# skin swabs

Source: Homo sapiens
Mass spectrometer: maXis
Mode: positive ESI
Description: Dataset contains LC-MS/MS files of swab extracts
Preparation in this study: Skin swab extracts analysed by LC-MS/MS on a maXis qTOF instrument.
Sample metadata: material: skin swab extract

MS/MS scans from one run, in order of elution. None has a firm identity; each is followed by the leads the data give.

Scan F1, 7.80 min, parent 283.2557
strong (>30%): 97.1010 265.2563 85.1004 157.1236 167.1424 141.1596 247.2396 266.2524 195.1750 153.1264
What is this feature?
Not annotated.

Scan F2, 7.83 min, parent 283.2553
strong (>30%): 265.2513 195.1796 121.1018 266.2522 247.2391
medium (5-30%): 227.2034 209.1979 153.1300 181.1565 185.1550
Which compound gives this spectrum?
No annotation.

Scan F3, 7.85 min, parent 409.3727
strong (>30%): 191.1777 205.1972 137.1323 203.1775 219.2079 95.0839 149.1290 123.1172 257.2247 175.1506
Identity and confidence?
Low-mass fragments fit 123.1172 C9H15+.

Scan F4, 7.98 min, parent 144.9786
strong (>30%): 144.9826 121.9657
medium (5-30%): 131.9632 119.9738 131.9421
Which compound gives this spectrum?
Reads as inorganic or metal-containing ion. Confidence 0.80.

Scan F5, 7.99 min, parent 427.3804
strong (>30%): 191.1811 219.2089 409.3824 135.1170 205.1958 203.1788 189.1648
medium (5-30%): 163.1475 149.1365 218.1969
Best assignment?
No annotation.

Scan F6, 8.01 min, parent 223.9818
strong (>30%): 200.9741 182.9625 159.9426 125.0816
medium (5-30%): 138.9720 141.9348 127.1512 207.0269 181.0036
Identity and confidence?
Reads as inorganic or metal-containing ion. This scan alone may not settle the call. Confidence 0.60.

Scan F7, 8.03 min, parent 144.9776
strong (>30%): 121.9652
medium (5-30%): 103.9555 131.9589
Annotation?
Reads as inorganic or metal-containing ion. Confidence 0.80.

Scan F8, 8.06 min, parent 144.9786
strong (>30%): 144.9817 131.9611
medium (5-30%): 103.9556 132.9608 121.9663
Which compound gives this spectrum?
Reads as inorganic or metal-containing ion. Confidence 0.80.

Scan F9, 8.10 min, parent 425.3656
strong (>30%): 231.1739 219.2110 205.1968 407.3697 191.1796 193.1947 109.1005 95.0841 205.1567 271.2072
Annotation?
Candidate ion formulas, none certain: C26H49O4+ (76% of fragment height).

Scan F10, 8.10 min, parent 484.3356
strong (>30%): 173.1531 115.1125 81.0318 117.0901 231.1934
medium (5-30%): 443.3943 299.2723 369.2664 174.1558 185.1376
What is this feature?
Unassigned.

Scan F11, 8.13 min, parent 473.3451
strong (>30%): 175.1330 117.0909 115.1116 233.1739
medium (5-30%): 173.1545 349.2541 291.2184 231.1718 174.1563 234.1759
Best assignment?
Not annotated.

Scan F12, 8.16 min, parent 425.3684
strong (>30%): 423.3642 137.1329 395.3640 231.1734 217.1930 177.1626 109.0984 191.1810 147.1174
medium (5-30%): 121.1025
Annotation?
Low-mass fragments fit 137.1329 C10H17+, 121.1025 C9H13+.

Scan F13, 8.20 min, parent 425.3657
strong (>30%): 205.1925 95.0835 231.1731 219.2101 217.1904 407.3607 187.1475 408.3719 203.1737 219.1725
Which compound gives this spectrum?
No confident match or formula.

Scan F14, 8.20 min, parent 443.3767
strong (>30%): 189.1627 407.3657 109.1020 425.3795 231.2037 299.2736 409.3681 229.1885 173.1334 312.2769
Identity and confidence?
Low-mass fragments fit 109.1020 C8H13+.

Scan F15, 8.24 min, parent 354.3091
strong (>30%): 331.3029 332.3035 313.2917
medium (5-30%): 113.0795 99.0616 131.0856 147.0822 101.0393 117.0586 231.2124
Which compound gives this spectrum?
Unknown.

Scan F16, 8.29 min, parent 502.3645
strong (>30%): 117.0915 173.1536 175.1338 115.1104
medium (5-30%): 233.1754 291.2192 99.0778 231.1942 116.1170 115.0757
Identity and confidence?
Low-mass fragments fit 116.1170 C5H14N3+. Candidate ion formulas, none certain: C29H48N3O4+ (76% of fragment height).

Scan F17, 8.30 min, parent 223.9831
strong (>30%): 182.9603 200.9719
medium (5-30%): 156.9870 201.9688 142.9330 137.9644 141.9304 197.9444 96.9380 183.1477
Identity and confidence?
Reads as inorganic or metal-containing ion. This scan alone may not settle the call. Confidence 0.72.

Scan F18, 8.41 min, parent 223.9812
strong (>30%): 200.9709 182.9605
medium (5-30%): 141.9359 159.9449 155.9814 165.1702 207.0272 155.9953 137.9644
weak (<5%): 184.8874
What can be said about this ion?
Reads as inorganic or metal-containing ion. Confidence 0.80.

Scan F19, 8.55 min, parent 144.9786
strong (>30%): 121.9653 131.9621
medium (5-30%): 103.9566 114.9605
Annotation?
Reads as inorganic or metal-containing ion. Confidence 0.80.

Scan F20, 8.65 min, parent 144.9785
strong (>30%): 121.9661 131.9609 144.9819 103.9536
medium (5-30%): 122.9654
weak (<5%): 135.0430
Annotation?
Reads as inorganic or metal-containing ion. Confidence 0.80.

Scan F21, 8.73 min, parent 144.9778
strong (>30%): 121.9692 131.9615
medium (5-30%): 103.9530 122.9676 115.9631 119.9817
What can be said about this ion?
Reads as inorganic or metal-containing ion. Confidence 0.80.

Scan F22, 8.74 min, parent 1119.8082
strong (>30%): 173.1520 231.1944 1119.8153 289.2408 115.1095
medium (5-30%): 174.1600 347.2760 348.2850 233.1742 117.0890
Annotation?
Low-mass fragments fit 174.1600 C8H20N3O+.

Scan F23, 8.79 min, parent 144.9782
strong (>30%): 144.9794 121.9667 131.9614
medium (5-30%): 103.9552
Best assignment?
Reads as inorganic or metal-containing ion. Confidence 0.80.

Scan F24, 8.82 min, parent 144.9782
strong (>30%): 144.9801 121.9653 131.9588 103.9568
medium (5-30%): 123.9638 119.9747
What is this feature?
Reads as inorganic or metal-containing ion. Confidence 0.80.

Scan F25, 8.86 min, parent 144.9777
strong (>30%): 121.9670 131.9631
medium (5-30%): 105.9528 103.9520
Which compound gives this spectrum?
Reads as inorganic or metal-containing ion. Confidence 0.80.

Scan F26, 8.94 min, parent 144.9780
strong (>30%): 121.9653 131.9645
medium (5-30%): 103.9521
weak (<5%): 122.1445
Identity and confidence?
Reads as inorganic or metal-containing ion. Confidence 0.80.

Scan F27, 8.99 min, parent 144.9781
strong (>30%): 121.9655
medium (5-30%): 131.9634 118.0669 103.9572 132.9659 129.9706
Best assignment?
Reads as inorganic or metal-containing ion. This scan alone may not settle the call. Confidence 0.68.

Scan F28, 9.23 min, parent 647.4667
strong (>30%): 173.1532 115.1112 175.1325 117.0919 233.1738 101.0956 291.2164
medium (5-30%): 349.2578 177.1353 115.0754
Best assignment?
No confident match or formula.

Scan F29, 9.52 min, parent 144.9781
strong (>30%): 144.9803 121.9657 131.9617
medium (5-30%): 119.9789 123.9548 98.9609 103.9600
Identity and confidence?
Reads as inorganic or metal-containing ion. Confidence 0.80.

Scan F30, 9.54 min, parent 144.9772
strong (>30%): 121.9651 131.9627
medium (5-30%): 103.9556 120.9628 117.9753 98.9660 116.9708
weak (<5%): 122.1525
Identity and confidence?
Reads as inorganic or metal-containing ion. This scan alone may not settle the call. Confidence 0.78.
